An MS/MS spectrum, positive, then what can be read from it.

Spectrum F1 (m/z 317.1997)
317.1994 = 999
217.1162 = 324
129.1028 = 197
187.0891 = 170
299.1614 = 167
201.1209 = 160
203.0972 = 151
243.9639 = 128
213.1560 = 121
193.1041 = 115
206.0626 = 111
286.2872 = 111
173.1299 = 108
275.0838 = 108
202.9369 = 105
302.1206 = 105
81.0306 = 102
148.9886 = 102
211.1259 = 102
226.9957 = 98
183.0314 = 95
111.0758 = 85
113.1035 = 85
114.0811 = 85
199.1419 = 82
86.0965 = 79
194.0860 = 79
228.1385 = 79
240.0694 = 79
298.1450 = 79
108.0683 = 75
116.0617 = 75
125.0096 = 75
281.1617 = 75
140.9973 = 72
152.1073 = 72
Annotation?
By mass alone: 152.1073 C9H14NO+, 129.1028 C6H13N2O+, 86.0965 C5H12N+. Formula: undetermined. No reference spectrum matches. RT = 1.7 min

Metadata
Organism or sample type: Mus musculus
MS platform: maXis
Study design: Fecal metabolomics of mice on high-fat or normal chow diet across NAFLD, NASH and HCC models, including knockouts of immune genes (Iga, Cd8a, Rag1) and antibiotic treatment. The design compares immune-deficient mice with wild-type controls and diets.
Antibiotics: none
Treatment: high-fat diet
Method: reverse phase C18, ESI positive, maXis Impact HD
Strain: C57Bl/6
Time: 11 months
Material: feces
Genotype: wild type
Extract: ethanol-water (9:1)
Health: NASH, obesity, HCC
Project: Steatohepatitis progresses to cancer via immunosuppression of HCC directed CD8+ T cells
